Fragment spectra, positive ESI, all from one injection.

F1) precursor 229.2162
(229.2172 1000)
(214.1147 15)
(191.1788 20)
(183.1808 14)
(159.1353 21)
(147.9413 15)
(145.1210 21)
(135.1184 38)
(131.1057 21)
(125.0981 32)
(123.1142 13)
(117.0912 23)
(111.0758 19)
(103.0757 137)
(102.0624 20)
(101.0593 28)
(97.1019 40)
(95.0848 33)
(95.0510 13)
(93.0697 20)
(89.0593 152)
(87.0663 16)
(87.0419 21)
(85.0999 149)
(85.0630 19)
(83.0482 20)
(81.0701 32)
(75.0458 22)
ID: By mass alone: 101.0593 C5H9O2+, 89.0593 C4H9O2+. Possible markers: 89.0593 (polyethylene glycol unit). No confident formula. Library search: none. Retention time: 9.0 min.

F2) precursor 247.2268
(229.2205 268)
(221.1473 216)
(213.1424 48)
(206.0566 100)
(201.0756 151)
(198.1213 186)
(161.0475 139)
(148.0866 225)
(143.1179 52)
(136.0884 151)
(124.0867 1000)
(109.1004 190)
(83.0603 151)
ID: Composition C14H31O3+; not identified further. This ion alone may not settle the call. Some main peaks are unassigned, so the spectrum may be mixed. Retention time: 9.0 min.

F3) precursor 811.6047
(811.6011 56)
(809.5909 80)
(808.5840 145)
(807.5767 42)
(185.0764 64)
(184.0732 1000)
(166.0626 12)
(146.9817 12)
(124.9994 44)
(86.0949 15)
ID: Lipid PC 38:4 (C46H84NO8P, [M+H]+); chains and positions are not fixed. What was isolated is the M+1 isotope of that ion. Confidence 0.91. Retention time: 9.2 min.

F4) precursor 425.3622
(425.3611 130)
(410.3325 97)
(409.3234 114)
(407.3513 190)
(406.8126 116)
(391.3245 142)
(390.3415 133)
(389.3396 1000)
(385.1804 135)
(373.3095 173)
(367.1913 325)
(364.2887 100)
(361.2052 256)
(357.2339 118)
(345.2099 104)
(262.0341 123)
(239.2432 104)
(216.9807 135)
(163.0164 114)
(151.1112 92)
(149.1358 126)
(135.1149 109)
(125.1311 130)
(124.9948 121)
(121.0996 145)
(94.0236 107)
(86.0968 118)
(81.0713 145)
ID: Precursor loses H2O to 407.3513, 2 H2O to 389.3396. By mass alone: 151.1112 C10H15O+. No confident formula. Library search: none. Retention time: 9.1 min.

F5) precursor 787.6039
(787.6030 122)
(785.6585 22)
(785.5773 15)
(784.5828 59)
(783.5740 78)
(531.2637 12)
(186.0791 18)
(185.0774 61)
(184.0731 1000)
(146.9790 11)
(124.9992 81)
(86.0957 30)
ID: Composition C44H85NO8P+; not identified further. What was isolated is the M+1 isotope of that ion. Confidence 0.97. Retention time: 9.1 min.

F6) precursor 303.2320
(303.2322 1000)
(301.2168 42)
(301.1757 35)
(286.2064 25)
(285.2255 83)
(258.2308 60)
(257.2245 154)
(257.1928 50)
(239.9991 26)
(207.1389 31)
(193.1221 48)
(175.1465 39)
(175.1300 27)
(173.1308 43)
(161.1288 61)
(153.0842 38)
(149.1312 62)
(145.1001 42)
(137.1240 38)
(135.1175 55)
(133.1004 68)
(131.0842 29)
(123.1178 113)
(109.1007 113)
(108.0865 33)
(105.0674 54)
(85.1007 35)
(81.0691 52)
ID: Composition C20H31O2+; not identified further. Retention time: 9.0 min.

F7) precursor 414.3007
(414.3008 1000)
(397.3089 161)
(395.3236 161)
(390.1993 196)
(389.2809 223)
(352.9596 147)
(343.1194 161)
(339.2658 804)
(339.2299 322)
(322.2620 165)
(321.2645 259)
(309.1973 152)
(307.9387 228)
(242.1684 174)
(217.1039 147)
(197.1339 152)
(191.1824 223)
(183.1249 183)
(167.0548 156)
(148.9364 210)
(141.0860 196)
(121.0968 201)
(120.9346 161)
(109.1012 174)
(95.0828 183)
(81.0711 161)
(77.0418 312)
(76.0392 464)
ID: Composition C26H40NO3+; not identified further. Some main peaks are unassigned, so the spectrum may be mixed. Retention time: 8.9 min.

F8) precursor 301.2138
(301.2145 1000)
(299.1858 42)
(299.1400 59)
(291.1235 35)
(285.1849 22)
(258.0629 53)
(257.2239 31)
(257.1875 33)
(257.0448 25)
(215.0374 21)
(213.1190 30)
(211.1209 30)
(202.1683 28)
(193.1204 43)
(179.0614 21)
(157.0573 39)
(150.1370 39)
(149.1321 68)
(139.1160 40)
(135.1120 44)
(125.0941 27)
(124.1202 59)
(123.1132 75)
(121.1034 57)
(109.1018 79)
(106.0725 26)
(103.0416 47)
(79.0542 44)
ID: Composition C18H30NaO2+; not identified further. This ion alone may not settle the call. Retention time: 9.0 min.

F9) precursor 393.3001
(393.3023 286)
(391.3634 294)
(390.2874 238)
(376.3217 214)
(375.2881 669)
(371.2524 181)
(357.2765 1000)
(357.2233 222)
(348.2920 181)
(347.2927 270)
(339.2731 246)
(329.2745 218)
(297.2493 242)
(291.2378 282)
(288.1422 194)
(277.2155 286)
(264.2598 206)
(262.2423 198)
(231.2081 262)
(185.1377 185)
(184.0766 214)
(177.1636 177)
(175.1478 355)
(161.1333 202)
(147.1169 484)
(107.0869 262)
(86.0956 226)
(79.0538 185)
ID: Precursor loses H2O to 375.2881, CH2O2 to 347.2927. By mass alone: 147.1169 C11H15+, 79.0538 C6H7+. No confident formula. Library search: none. Retention time: 9.2 min.

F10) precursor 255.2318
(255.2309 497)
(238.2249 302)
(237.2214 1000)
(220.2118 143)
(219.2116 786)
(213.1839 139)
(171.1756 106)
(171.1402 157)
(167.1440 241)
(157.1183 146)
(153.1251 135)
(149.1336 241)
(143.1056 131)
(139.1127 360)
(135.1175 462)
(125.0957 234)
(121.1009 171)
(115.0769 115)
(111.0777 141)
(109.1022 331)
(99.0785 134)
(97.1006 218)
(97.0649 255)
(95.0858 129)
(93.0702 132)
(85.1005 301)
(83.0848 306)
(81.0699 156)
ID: Composition C16H31O2+; not identified further. Retention time: 9.3 min.

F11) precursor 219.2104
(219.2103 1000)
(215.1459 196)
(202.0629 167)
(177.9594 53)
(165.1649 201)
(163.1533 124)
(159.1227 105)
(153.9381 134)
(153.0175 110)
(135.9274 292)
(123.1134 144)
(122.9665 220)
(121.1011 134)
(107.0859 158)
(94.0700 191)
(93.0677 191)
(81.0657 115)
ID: Composition C16H27+; not identified further. This scan alone may not settle the call. Some main peaks are unassigned, so the spectrum may be mixed. Retention time: 9.3 min.

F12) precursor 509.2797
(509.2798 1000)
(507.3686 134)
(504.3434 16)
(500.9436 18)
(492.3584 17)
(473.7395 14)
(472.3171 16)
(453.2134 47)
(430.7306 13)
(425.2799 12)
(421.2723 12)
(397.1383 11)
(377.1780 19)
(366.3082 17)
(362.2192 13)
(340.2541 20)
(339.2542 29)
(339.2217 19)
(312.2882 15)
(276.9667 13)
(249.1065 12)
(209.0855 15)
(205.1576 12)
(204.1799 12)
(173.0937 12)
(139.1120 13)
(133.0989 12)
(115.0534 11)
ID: Tentative composition C29H43NaO4P+. This ion alone may not settle the call. Retention time: 9.1 min.

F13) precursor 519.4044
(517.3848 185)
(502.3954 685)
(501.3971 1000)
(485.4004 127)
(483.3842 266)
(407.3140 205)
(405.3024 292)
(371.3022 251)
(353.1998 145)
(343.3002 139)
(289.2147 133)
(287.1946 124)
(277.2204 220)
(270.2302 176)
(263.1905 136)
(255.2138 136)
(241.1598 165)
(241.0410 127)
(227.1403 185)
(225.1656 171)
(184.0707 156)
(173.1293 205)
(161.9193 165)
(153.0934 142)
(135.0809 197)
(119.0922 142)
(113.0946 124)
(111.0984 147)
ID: Tentative composition C32H55O5+. Retention time: 9.2 min.

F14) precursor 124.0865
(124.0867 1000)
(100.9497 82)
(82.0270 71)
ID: Composition C6H10N3+; not identified further. This scan alone may not settle the call. Retention time: 9.1 min.

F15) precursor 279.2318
(279.2321 1000) [C18H31O2+ precursor]
(261.2257 56)
(243.2132 57)
(237.1756 32)
(223.1674 75)
(219.2121 33)
(209.1547 68)
(195.1290 31)
(183.1352 31)
(179.1434 62) [C12H19O+ loss of C6H12O]
(177.1628 94) [C13H21+ loss of C5H10O2]
(177.1279 40)
(161.1369 30)
(151.1432 48)
(150.1314 33)
(149.1334 33)
(147.1165 81) [C11H15+ loss of C7H16O2]
(141.0878 71)
(137.1354 124)
(137.0829 35)
(135.1192 35)
(131.0860 52) [C10H11+ loss of C8H20O2]
(123.1151 204)
(109.0999 248) [C8H13+ loss of C10H18O2]
(97.1007 45) [C7H13+ loss of C11H18O2]
(96.0857 49)
(95.0852 551) [C7H11+ loss of C11H20O2]
(81.0692 227) [C6H9+ loss of C12H22O2]
ID: Composition C18H31O2+; not identified further. This scan alone may not settle the call. Confidence 0.96. Retention time: 9.0 min.

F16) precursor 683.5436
(645.2349 59)
(604.6645 44)
(564.9026 38)
(556.8785 59)
(556.5167 40)
(543.9031 44)
(526.1732 38)
(520.2691 39)
(515.7623 53)
(459.2166 44)
(406.2133 35)
(399.7629 44)
(397.1829 47)
(367.2271 42)
(355.2629 58) [C24H35O2+]
(354.2703 160)
(353.2657 1000) [C19H38NaO4+]
(353.1523 38)
(351.2435 61)
(335.1787 36)
(283.9186 45)
(282.8323 46)
(211.0648 38)
(184.0763 117)
(154.1049 40)
(150.0616 36)
(135.0327 35)
(124.0761 34)
ID: Tentative composition C38H76NaO8+. This ion alone may not settle the call. Confidence 0.81. Retention time: 9.2 min.

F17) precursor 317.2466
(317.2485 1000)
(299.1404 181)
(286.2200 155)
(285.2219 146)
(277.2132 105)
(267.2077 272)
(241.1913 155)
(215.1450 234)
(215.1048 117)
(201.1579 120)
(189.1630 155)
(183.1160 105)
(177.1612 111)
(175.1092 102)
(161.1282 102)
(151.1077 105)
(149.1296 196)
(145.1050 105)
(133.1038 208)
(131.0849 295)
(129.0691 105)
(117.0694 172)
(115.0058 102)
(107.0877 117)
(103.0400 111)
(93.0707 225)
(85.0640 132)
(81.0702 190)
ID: Composition C21H33O2+; not identified further. This scan alone may not settle the call. Retention time: 8.9 min.

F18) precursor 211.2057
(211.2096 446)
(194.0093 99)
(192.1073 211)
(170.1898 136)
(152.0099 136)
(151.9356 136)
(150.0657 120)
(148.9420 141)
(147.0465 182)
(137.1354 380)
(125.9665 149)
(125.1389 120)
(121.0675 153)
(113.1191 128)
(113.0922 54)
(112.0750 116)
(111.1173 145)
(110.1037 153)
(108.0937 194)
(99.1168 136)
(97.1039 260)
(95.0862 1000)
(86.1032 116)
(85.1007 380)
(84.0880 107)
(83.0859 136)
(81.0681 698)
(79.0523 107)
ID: Tentative composition C14H27O+. Some main peaks are unassigned, so the spectrum may be mixed. Retention time: 9.0 min.

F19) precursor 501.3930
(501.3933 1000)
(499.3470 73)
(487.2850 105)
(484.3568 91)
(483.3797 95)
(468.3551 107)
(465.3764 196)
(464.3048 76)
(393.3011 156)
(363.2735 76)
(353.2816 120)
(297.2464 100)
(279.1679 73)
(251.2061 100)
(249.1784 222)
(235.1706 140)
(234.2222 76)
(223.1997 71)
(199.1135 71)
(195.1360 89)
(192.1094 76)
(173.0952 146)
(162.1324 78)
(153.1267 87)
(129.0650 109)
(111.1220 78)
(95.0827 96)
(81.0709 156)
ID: Composition C32H53O4+; not identified further. This scan alone may not settle the call. Retention time: 9.2 min.

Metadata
Source: Homo sapiens
Instrument: maXis 4G
Preparation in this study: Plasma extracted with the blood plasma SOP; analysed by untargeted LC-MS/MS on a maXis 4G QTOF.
Material: blood plasma
Clinical group: liver cirrhosis
Project: Nobel twin study blood plasma
